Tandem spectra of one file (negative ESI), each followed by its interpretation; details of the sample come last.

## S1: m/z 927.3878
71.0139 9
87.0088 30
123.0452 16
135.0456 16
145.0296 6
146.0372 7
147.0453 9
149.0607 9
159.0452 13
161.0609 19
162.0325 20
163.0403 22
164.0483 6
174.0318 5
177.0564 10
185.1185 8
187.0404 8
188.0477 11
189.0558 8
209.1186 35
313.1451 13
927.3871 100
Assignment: Fragments with one fitting formula: 123.0452 C7H7O2-, 87.0088 C3H3O3-, 71.0139 C3H3O2-. Formula: undetermined. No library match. Energy setting: 27.5.

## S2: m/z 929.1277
123.0092 2
125.0247 5 C6H5O3-
133.0146 3
169.0144 7 C7H5O5-
173.0245 2
175.0402 2
185.0247 2
191.0353 2
201.0199 3
203.0349 6 C11H7O4-
213.0195 2
229.0143 10
231.0300 4 C12H7O5-
249.0412 4
257.0099 9
258.0163 3
275.0200 45 C13H7O7-
300.9992 71
302.0033 2
633.0739 100 C27H21O18-
634.0809 3
635.0853 3
Assignment: C40H33O26-; most likely C40H34O26 as [M-H]-. No structure assigned. Energy setting: 27.5.

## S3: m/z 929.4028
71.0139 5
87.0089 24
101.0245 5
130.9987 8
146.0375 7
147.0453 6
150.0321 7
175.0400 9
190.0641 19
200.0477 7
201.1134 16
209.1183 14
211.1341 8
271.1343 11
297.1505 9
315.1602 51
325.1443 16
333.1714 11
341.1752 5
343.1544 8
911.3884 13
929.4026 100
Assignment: Fragments with one fitting formula: 101.0245 C4H5O3-, 87.0089 C3H3O3-, 71.0139 C3H3O2-. Formula: undetermined. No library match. Energy setting: 27.5.

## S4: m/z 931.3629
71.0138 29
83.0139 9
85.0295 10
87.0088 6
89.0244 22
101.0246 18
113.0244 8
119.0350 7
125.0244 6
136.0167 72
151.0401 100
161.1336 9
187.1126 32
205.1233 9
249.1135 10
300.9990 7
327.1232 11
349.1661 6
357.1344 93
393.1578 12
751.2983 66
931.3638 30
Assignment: Precursor loses C6H12O6 to 751.2983. Fragments with one fitting formula: 161.1336 C12H17-, 125.0244 C6H5O3-, 113.0244 C5H5O3-, 101.0246 C4H5O3-, 89.0244 C3H5O3-, 87.0088 C3H3O3-, 85.0295 C4H5O2-, 83.0139 C4H3O2-, 71.0138 C3H3O2-. Possible markers: 89.0244 (lactate). Formula: undetermined. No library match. Energy setting: 27.5.

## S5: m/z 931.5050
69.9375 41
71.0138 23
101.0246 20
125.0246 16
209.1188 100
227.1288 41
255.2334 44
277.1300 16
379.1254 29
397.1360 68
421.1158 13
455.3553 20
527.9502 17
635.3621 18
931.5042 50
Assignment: Fragments with one fitting formula: 125.0246 C6H5O3-, 101.0246 C4H5O3-, 71.0138 C3H3O2-. Formula: undetermined. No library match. Energy setting: 27.5.

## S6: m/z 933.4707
71.0139 87 C3H3O2-
85.0297 15 C4H5O2-
87.0090 13 C3H3O3-
89.0245 34 C3H5O3-
96.9601 18
97.0296 18 C5H5O2-
101.0246 36 C4H5O3-
113.0244 17 C5H5O3-
119.0350 13 C4H7O4-
125.0246 20 C6H5O3-
163.1129 15 C11H15O-
171.1029 65 C9H15O3-
179.0561 13 C6H11O6-
197.1182 22 C11H17O3-
201.1133 52 C10H17O4-
207.1024 33 C12H15O3-
209.1184 63 C12H17O3-
225.1134 73 C12H17O4-
291.1967 41 C18H27O3-
309.2073 100 C18H29O4-
397.1350 63 C15H25O12-
415.1461 25 C15H27O13-
Assignment: Ion formula probably C45H73O20-. Energy setting: 27.5.

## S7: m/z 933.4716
71.0138 16 C3H3O2-
73.0294 4
83.0504 7 C5H7O-
89.0245 11 C3H5O3-
101.0244 11 C4H5O3-
113.0248 6 C5H5O3-
119.0353 4 C4H7O4-
125.0246 4 C6H5O3-
153.0922 6 C9H13O2-
163.1127 6 C11H15O-
171.1028 14 C9H15O3-
179.0558 4
209.1184 100 C12H17O3-
227.1290 14 C12H19O4-
289.1812 6 C18H25O3-
307.1920 37 C18H27O4-
325.2022 22 C18H29O5-
397.1357 27 C15H25O12-
415.1456 7 C15H27O13-
705.3350 7 C33H53O16-
897.4484 4 C45H69O18-
915.4589 6 C45H71O19-
Assignment: C45H73O20-; most likely C45H74O20 as [M-H]-. No structure assigned. Energy setting: 27.5.

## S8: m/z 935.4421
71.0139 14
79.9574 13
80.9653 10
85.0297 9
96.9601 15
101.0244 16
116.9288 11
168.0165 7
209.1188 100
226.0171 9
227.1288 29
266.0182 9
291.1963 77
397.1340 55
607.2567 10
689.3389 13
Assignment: Fragments with one fitting formula: 101.0244 C4H5O3-, 85.0297 C4H5O2-, 71.0139 C3H3O2-. Formula: undetermined. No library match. Energy setting: 27.5.

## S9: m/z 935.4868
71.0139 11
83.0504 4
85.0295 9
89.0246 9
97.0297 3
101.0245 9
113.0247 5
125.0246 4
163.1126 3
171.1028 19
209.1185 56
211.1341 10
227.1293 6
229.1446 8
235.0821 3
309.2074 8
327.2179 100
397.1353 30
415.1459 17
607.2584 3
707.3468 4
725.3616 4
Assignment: Fragments with one fitting formula: 171.1028 C9H15O3-, 113.0247 C5H5O3-, 101.0245 C4H5O3-, 89.0246 C3H5O3-, 85.0295 C4H5O2-, 71.0139 C3H3O2-. Formula: undetermined. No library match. Energy setting: 27.5.

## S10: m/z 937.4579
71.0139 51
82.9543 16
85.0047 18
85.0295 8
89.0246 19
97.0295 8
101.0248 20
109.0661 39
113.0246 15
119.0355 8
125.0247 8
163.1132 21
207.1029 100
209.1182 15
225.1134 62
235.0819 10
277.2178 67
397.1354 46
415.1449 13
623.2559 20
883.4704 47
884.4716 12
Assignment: Fragments with one fitting formula: 163.1132 C11H15O-, 125.0247 C6H5O3-, 119.0355 C4H7O4-, 113.0246 C5H5O3-, 109.0661 C7H9O-, 101.0248 C4H5O3-, 97.0295 C5H5O2-, 89.0246 C3H5O3-, 85.0295 C4H5O2-, 71.0139 C3H3O2-. Possible markers: 89.0246 (lactate). Formula: undetermined. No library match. Energy setting: 27.5.

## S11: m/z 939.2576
71.0138 1
87.0089 6 C3H3O3-
95.0138 1
107.0141 4
121.0297 2
122.0371 1
123.0090 6
124.0169 6
125.0246 19 C6H5O3-
130.9989 3
139.0038 1
140.0121 2
151.0038 3
168.0067 4
169.0145 23 C7H5O5-
211.0249 2
254.0430 3
351.1088 5 C17H19O8-
417.1194 6 C21H21O9-
435.1299 13 C21H23O10-
587.1413 100 C28H27O14-
588.1431 3
Assignment: Ion formula probably C45H47O22-. Energy setting: 27.5.

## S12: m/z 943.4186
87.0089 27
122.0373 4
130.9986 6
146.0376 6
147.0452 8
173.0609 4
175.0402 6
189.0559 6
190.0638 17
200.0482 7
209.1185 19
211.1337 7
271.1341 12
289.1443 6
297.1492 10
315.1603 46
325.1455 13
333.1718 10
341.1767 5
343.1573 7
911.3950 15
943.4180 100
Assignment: Precursor loses CH4O to 911.3950. Fragments with one fitting formula: 87.0089 C3H3O3-. Formula: undetermined. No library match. Energy setting: 27.5.

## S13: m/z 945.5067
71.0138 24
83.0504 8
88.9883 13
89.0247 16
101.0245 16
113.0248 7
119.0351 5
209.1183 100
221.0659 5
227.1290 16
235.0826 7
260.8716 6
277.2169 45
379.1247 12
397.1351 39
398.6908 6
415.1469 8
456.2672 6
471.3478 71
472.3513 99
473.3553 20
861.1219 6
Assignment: Fragments with one fitting formula: 119.0351 C4H7O4-, 113.0248 C5H5O3-, 101.0245 C4H5O3-, 89.0247 C3H5O3-, 83.0504 C5H7O-, 71.0138 C3H3O2-. Possible markers: 89.0247 (lactate). Formula: undetermined. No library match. Energy setting: 27.5.

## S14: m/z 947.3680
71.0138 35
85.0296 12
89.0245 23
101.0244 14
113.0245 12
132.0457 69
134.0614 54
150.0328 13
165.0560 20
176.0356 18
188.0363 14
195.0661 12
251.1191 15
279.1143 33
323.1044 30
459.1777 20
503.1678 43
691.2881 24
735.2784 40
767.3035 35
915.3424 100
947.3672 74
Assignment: Precursor loses CH4O to 915.3424, C6H12O6 to 767.3035. Fragments with one fitting formula: 113.0245 C5H5O3-, 101.0244 C4H5O3-, 89.0245 C3H5O3-, 85.0296 C4H5O2-, 71.0138 C3H3O2-. Possible markers: 89.0245 (lactate). Formula: undetermined. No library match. Energy setting: 27.5.

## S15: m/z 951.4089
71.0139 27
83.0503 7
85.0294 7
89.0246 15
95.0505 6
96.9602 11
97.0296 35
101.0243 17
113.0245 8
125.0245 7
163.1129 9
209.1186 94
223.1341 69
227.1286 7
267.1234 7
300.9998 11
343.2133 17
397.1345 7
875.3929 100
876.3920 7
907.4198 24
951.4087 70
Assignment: Precursor loses CO2 to 907.4198. Fragments with one fitting formula: 163.1129 C11H15O-, 125.0245 C6H5O3-, 113.0245 C5H5O3-, 101.0243 C4H5O3-, 97.0296 C5H5O2-, 95.0505 C6H7O-, 89.0246 C3H5O3-, 85.0294 C4H5O2-, 83.0503 C5H7O-, 71.0139 C3H3O2-. Possible markers: 89.0246 (lactate). Formula: undetermined. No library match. Energy setting: 27.5.

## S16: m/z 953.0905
123.0093 4
125.0244 6 C6H5O3-
169.0144 4 C7H5O5-
173.0248 5
175.0401 5 C10H7O3-
185.0246 7
191.0350 4
201.0195 10
203.0354 9 C11H7O4-
229.0143 18
231.0297 8 C12H7O5-
245.0087 6
249.0404 9 C12H9O6-
257.0094 13
258.0165 6
275.0199 54 C13H7O7-
283.9958 4
299.9913 6
300.9992 100
633.0762 5 C27H21O18-
935.0817 14 C41H27O26-
953.0894 13 C41H29O27- precursor
Assignment: [M-H]- of C41H30O27; a weak lead is O=C(O)CC1C(=O)Oc2c(O)c(O)cc3c2C1C(O)C(=O)OC1C2COC(=O)c4cc(O)c(O)c(O)c4-c4c(cc(O)c(O)c4O)C(=O)OC1C(OC3=O)C(OC(=O)c1cc(O)c(O)c(O)c1)O2 or something close to it. Energy setting: 27.5.

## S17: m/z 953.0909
125.0247 5 C6H5O3-
145.0298 4 C9H5O2-
169.0145 5 C7H5O5-
173.0247 4
185.0242 5
191.0351 4
201.0194 7
203.0352 7 C11H7O4-
229.0144 17
231.0298 7 C12H7O5-
245.0091 4
247.0256 4
249.0407 11 C12H9O6-
257.0095 13
258.0173 5
275.0201 62 C13H7O7-
283.9957 4
299.9918 5
300.9993 100
633.0760 5 C27H21O18-
935.0816 16 C41H27O26-
953.0908 20 C41H29O27- precursor
Assignment: [M-H]- of C41H30O27; a weak lead is O=C(O)CC1C(=O)Oc2c(O)c(O)cc3c2C1C(O)C(=O)OC1C2COC(=O)c4cc(O)c(O)c(O)c4-c4c(cc(O)c(O)c4O)C(=O)OC1C(OC3=O)C(OC(=O)c1cc(O)c(O)c(O)c1)O2 or something close to it. Energy setting: 27.5.

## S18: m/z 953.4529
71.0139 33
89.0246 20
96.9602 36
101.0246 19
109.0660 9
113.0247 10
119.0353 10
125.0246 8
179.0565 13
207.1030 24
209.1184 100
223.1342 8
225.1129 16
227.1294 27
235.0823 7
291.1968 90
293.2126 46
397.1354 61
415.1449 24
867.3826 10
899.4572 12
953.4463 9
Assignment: Fragments with one fitting formula: 125.0246 C6H5O3-, 119.0353 C4H7O4-, 113.0247 C5H5O3-, 109.0660 C7H9O-, 101.0246 C4H5O3-, 89.0246 C3H5O3-, 71.0139 C3H3O2-. Possible markers: 89.0246 (lactate). Formula: undetermined. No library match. Energy setting: 27.5.

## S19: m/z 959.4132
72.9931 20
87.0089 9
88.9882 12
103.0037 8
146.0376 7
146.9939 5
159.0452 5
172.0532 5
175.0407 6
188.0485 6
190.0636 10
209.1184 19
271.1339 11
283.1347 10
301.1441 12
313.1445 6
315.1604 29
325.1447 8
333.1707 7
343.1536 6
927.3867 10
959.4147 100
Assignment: Precursor loses CH4O to 927.3867. Fragments with one fitting formula: 103.0037 C3H3O4-, 87.0089 C3H3O3-, 72.9931 C2HO3-. Formula: undetermined. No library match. Energy setting: 27.5.

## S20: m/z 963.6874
81.0347 6 C5H5O-
83.0503 13 C5H7O-
125.0723 1
207.1497 1
224.1768 3
225.1609 9 C12H21N2O2-
433.3190 1
451.3293 8
677.4982 1
903.6661 100 C48H87N8O8-
904.6690 5
Assignment: [M+CH3COO]- of C48H88N8O8; best candidate, uncertain: O=C1CCCCC(=O)NCCCCCCNC(=O)CCCCC(=O)NCCCCCCNC(=O)CCCCC(=O)NCCCCCCNC(=O)CCCCC(=O)NCCCCCCN1. Energy setting: 27.5.
Ranked candidates for C48H88N8O8 [M+CH3COO]-: O=C1CCCCC(=O)NCCCCCCNC(=O)CCCCC(=O)NCCCCCCNC(=O)CCCCC(=O)NCCCCCCNC(=O)CCCCC(=O)NCCCCCCN1 0.68; not listed 0.32

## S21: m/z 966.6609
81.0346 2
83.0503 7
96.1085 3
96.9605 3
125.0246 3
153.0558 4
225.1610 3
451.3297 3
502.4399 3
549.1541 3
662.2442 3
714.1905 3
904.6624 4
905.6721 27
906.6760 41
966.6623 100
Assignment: Fragments with one fitting formula: 153.0558 C8H9O3-, 125.0246 C6H5O3-, 83.0503 C5H7O-, 81.0346 C5H5O-. Formula: undetermined. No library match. Energy setting: 27.5.

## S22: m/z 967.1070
123.0091 4
125.0249 5 C6H5O3-
145.0299 5 C9H5O2-
173.0246 5
175.0404 4 C10H7O3-
185.0247 7
201.0196 8
203.0352 9 C11H7O4-
229.0144 20
231.0301 7 C12H7O5-
245.0092 5
249.0406 8 C12H9O6-
257.0095 15
258.0169 6
273.0046 4
274.0125 4
275.0200 53 C13H7O7-
283.9972 4
299.9914 7
300.9992 100
935.0803 13 C41H27O26-
967.1075 16 C42H31O27- precursor
Assignment: [M-H]- of C42H32O27; a weak lead is O=COCC1C(=O)OC2C3COC(=O)c4cc(O)c(O)c(O)c4-c4c(cc(O)c(O)c4O)C(=O)COC2C(OC(=O)c2cc(O)c(O)c4c2C1C(O)C(=O)O4)C(OC(=O)c1cc(O)c(O)c(O)c1)O3 or something close to it. Likely class: Tannins. Energy setting: 27.5.

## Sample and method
Study organism: Stachyurus yunnanensis
Instrument: Q Exactive
Study: Reference metabolome of Stachyurus yunnanensis, several tissues, redundant spectra removed
